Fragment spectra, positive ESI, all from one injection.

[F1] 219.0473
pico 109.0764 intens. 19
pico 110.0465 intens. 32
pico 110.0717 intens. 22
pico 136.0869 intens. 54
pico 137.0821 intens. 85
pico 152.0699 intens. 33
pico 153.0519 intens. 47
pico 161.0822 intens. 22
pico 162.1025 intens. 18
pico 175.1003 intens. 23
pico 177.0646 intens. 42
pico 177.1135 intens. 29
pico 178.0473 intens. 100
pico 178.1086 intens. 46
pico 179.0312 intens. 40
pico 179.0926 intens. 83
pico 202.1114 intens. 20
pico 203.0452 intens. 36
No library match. No formula scored well. Observed at 0.5 min.

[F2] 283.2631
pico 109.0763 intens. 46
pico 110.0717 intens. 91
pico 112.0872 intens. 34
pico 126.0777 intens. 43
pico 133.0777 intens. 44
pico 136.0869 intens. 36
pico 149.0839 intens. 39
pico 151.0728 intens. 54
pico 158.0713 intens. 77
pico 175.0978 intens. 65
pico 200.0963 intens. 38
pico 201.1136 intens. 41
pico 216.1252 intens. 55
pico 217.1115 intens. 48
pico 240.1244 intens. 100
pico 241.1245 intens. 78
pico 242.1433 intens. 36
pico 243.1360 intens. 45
Tentative composition C18H35O2+. Some main peaks are unassigned, so the spectrum may be mixed. Observed at 0.5 min.

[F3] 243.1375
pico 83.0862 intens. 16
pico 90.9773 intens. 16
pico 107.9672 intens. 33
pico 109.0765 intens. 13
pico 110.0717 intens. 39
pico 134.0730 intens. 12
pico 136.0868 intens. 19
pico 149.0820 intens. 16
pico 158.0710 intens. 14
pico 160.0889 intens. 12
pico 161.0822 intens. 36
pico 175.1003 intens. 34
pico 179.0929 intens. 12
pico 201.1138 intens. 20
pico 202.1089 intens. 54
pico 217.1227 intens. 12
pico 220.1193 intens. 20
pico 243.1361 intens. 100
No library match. No formula scored well. Fragments with one fitting formula: 110.0717 C5H8N3+, 109.0765 C6H9N2+, 83.0862 C6H11+. Often a marker: 110.0717 (histidine immonium); isomers are possible. Observed at 0.5 min.

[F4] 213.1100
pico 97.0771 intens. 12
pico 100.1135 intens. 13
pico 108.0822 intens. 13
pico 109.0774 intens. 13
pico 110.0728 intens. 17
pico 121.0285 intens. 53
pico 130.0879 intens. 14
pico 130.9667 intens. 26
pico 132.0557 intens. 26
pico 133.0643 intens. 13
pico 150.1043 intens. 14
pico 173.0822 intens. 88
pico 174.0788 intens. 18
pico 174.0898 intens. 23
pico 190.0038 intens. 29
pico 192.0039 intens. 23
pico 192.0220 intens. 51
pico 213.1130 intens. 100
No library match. No formula scored well. Fragments with one fitting formula: 132.0557 C7H6N3+. Observed at 0.5 min.

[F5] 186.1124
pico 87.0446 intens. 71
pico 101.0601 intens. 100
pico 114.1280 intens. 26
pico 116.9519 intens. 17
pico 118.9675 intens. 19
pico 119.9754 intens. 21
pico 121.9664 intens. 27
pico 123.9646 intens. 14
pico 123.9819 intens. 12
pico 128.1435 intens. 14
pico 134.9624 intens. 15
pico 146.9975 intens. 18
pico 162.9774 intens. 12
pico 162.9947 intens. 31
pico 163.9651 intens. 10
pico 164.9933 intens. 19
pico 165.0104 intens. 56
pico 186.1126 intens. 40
Composition C9H16NO3+; not identified further. This ion alone may not settle the call. Some main peaks are unassigned, so the spectrum may be mixed. Observed at 0.5 min.

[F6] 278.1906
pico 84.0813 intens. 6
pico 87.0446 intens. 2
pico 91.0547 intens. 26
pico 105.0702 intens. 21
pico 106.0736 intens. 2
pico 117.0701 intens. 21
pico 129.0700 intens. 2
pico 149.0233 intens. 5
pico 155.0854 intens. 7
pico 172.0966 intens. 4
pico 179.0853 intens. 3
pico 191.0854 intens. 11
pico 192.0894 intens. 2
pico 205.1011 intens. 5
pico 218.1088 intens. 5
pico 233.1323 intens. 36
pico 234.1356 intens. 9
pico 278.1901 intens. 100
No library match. No formula scored well. Fragments with one fitting formula: 129.0700 C10H9+, 117.0701 C9H9+, 105.0702 C8H9+, 91.0547 C7H7+, 87.0446 C4H7O2+, 84.0813 C5H10N+. Often a marker: 91.0547 (benzyl or tropylium), 84.0813 (lysine or pipecolate immonium); isomers are possible. Observed at 0.5 min.

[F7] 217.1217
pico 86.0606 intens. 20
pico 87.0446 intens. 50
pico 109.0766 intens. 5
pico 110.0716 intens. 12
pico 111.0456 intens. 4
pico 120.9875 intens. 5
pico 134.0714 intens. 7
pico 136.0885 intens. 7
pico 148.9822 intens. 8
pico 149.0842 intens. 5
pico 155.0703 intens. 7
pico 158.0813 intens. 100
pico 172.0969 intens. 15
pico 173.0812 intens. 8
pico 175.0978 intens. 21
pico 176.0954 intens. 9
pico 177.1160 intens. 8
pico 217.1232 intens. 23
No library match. No formula scored well. Fragments with one fitting formula: 134.0714 C7H8N3+, 110.0716 C5H8N3+, 109.0766 C6H9N2+, 87.0446 C4H7O2+. Observed at 0.6 min.

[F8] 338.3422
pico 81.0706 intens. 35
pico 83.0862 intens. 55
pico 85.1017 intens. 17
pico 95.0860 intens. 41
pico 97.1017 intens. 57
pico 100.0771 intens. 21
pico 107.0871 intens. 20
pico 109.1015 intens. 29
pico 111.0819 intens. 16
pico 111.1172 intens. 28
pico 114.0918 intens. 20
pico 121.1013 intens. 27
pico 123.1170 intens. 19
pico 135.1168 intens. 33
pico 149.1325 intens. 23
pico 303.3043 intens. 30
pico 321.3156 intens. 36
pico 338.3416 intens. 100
C22H44NO+; most likely C22H43NO as [M+H]+. No structure assigned. Likely class: Fatty Acyls. (p = 0.97). Observed at 0.6 min.
Peak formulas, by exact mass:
  81.0706 C6H9+
  83.0862 C6H11+
  85.1017 C6H13+
  95.0860 C7H11+
  97.1017 C7H13+
  100.0771 C5H10NO+
  109.1015 C8H13+
  111.0819 C7H11O+
  111.1172 C8H15+
  114.0918 C6H12NO+
  121.1013 C9H13+
  123.1170 C9H15+
  135.1168 C10H15+
  149.1325 C11H17+
  321.3156 C22H41O+
  338.3416 precursor

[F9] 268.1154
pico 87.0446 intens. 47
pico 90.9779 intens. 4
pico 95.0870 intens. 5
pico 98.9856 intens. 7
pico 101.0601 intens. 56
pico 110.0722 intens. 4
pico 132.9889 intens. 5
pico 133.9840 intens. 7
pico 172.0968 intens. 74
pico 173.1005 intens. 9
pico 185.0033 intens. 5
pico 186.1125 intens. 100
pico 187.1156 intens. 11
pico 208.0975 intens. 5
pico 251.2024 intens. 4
Tentative composition C11H19NNaO5+. This ion alone may not settle the call. (p = 0.65). Observed at 0.6 min.
Peak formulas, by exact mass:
  87.0446 C4H7O2+
  95.0870 C7H11+
  101.0601 C5H9O2+
  172.0968 C8H14NO3+
  186.1125 C9H16NO3+
  208.0975 C11H14NO3+

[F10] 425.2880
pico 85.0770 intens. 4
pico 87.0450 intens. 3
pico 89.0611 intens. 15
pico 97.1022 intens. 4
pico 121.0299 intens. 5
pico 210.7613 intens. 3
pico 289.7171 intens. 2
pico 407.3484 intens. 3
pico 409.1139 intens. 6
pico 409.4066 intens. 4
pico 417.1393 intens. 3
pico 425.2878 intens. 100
Tentatively Span 40, CCCCCCCCCCCCCCCC(=O)OCC(O)C1OCC(O)C1O or a related isomer (C22H42O6, [M+Na]+). (p = 0.53). Observed at 0.6 min.
Peak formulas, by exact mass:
  87.0450 C4H7O2+
  97.1022 C7H13+
  121.0299 C7H5O2+
  425.2878 precursor

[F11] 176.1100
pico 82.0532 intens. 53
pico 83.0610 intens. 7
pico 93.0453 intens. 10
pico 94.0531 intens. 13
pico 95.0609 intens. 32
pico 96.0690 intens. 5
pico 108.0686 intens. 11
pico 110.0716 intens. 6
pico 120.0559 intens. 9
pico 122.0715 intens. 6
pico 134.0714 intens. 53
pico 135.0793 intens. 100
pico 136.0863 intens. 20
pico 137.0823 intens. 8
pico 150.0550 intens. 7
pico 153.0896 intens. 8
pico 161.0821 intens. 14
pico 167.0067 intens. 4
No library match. No formula scored well. Observed at 0.6 min.

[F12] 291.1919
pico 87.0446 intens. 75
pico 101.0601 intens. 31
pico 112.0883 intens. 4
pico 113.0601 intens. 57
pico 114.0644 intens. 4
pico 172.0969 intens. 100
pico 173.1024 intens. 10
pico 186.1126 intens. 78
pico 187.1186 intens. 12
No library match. Formula candidates: C13H27N2O5+ (71% of fragment height). The first would be C13H26N2O5 as [M+H]+. Under C13H27N2O5+: assigned ions: 186.1126 C9H16NO3+, 172.0969 C8H14NO3+, 113.0601 C6H9O2+, 101.0601 C5H9O2+, 87.0446 C4H7O2+. Observed at 0.6 min.

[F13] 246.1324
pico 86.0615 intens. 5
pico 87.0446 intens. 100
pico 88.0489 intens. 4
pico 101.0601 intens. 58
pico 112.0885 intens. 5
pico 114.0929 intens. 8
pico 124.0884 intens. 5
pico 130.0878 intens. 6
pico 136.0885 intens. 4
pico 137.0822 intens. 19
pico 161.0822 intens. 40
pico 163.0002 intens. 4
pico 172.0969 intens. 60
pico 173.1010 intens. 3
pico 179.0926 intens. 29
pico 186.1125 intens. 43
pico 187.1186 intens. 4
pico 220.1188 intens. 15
C11H20NO5+; most likely C11H19NO5 as [M+H]+. No structure assigned. Likely class: Carboxylic acids and derivatives. (p = 0.87). Observed at 0.6 min.
Peak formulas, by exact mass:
  87.0446 C4H7O2+
  101.0601 C5H9O2+
  130.0878 C6H12NO2+
  137.0822 C5H13O4+
  161.0822 C7H13O4+
  172.0969 C8H14NO3+
  179.0926 C7H15O5+
  186.1125 C9H16NO3+
  220.1188 C9H18NO5+
Ranked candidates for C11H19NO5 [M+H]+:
  CCC(=O)OCCN(CCOC(C)=O)C(C)=O (in silico) 14%
  CCC(=O)N(CCOC(C)=O)CCOC(C)=O (in silico) 5%
  not listed 81%

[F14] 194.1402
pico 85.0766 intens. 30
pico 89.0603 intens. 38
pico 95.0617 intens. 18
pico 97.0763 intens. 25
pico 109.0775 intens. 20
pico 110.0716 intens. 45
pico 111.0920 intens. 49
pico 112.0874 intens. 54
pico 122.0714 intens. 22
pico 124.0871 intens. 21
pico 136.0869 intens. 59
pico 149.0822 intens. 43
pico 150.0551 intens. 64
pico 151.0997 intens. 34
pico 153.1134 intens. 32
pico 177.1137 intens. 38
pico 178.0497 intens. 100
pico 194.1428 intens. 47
Composition C9H16N5+; not identified further. (p = 0.99). Observed at 0.7 min.
Peak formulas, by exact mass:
  85.0766 C4H9N2+
  95.0617 C5H7N2+
  97.0763 C5H9N2+
  109.0775 C6H9N2+
  110.0716 C5H8N3+
  111.0920 C6H11N2+
  112.0874 C5H10N3+
  122.0714 C6H8N3+
  124.0871 C6H10N3+
  136.0869 C7H10N3+
  149.0822 C7H9N4+
  153.1134 C7H13N4+
  194.1428 precursor

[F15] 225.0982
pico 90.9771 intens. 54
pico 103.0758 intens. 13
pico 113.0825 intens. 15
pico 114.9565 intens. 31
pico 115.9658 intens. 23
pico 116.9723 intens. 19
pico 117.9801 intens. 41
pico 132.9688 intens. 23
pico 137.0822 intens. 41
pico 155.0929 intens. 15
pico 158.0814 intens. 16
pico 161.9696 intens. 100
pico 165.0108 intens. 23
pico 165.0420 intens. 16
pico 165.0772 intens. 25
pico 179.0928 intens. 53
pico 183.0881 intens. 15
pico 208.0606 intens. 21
Tentative composition C9H13N4O3+. This spectrum alone may not be enough to confirm it. Some main peaks are unassigned, so the spectrum may be mixed. Observed at 0.7 min.

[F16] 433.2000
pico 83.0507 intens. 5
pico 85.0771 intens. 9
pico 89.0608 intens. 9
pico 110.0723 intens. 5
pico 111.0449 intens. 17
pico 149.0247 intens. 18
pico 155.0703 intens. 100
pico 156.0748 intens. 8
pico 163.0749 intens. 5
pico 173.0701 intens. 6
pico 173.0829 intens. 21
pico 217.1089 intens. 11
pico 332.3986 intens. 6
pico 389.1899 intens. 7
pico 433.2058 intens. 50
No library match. No formula scored well. Fragments with one fitting formula: 173.0829 C9H9N4+, 111.0449 C6H7O2+, 89.0608 C4H9O2+, 85.0771 C4H9N2+. Observed at 0.7 min.

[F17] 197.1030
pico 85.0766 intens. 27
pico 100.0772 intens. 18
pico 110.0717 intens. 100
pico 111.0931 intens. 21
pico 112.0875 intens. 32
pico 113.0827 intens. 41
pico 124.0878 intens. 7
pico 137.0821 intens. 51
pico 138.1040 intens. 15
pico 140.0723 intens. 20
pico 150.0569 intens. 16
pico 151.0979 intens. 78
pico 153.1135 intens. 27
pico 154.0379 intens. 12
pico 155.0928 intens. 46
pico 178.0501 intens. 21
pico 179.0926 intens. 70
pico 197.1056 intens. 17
C8H13N4O2+; most likely C8H12N4O2 as [M+H]+. No structure assigned. (p = 0.82). Observed at 0.7 min.
Peak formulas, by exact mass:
  85.0766 C4H9N2+
  110.0717 C5H8N3+
  111.0931 C6H11N2+
  112.0875 C5H10N3+
  113.0827 C4H9N4+
  124.0878 C6H10N3+
  137.0821 C6H9N4+
  138.1040 C7H12N3+
  151.0979 C7H11N4+
  153.1135 C7H13N4+
  155.0928 C6H11N4O+
  179.0926 C8H11N4O+
  197.1056 precursor
Ranked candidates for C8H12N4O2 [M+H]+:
  2-acetamido-3-(1H-imidazol-5-yl)propanamide, CC(=O)NC(Cc1cnc[nH]1)C(N)=O 9%
  N-acetyl-2-amino-3-(1H-imidazol-5-yl)propanamide, CC(=O)NC(=O)C(N)Cc1cnc[nH]1 6%
  CC(=N)NC(Cc1cnc[nH]1)C(=O)O (in silico) 3%
  not listed 82%

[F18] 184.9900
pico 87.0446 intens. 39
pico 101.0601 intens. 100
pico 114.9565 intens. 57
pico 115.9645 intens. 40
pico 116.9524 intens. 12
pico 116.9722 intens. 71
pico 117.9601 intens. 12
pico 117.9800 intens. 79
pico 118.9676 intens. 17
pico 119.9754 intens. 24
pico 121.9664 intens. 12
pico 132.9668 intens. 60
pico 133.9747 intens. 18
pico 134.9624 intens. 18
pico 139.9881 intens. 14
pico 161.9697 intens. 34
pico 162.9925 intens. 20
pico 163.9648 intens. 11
Likely inorganic or metal-containing ion. (p = 0.80). Observed at 0.7 min.

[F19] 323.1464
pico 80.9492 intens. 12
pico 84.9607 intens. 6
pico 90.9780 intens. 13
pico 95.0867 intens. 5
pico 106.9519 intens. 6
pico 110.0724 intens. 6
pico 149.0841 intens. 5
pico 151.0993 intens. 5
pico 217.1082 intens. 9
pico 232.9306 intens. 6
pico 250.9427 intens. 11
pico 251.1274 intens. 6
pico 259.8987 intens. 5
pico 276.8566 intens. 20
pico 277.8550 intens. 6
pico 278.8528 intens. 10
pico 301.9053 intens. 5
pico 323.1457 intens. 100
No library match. No formula scored well. Fragments with one fitting formula: 95.0867 C7H11+. Observed at 0.8 min.

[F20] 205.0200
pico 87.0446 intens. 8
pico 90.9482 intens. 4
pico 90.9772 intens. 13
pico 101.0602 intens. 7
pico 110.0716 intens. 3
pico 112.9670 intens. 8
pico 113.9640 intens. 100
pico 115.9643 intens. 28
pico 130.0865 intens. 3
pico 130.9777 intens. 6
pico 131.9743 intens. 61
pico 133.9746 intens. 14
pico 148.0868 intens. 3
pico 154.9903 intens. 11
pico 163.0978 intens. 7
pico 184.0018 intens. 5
Likely inorganic or metal-containing ion. (p = 0.80). Observed at 0.8 min.

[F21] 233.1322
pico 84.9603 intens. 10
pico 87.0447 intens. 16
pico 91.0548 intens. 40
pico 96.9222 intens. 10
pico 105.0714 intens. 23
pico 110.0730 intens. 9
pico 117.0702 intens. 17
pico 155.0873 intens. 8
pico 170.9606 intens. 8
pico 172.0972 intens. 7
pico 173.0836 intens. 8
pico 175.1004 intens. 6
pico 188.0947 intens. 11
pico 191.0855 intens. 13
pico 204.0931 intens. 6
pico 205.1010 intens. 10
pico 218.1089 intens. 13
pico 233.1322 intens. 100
Tentative composition C18H17+. This spectrum alone may not be enough to confirm it. Observed at 0.8 min.

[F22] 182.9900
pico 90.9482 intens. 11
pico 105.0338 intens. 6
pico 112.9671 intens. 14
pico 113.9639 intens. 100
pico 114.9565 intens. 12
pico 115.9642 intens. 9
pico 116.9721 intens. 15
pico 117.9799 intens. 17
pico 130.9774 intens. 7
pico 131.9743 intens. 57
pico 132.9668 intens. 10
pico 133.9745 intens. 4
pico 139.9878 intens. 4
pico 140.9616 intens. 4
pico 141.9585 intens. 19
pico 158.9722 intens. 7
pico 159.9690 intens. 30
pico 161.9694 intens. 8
Likely inorganic or metal-containing ion. (p = 0.80). Observed at 0.8 min.

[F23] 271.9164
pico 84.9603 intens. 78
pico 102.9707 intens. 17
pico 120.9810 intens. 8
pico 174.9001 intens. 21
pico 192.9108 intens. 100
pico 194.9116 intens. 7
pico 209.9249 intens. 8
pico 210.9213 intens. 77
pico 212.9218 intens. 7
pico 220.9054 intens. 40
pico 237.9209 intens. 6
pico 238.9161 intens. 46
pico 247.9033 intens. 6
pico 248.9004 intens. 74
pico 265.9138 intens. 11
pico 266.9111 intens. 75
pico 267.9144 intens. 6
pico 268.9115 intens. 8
Likely inorganic or metal-containing ion. (p = 0.80). Observed at 0.8 min.

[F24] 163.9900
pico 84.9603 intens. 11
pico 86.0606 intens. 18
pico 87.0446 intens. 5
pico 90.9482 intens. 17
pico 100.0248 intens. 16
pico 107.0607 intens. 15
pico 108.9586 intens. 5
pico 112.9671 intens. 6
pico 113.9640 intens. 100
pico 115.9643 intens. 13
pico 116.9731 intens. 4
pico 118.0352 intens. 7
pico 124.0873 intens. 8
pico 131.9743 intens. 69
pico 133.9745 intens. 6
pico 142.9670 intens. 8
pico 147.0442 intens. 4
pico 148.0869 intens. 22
Likely inorganic or metal-containing ion. (p = 0.80). Observed at 0.8 min.

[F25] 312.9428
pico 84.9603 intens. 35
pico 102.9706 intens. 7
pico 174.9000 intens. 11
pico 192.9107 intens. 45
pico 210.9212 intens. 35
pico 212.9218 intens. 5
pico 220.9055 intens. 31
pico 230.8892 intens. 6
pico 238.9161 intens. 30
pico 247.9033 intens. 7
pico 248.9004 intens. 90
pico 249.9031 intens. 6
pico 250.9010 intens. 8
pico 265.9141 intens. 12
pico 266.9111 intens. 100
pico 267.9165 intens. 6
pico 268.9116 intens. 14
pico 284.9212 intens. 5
Likely inorganic or metal-containing ion. (p = 0.80). Observed at 0.8 min.

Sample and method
Acquired on: Q-Exactive
Method: Q-Exactive LC-MS/MS
Run type: blank
Data set: 3D-Maize I
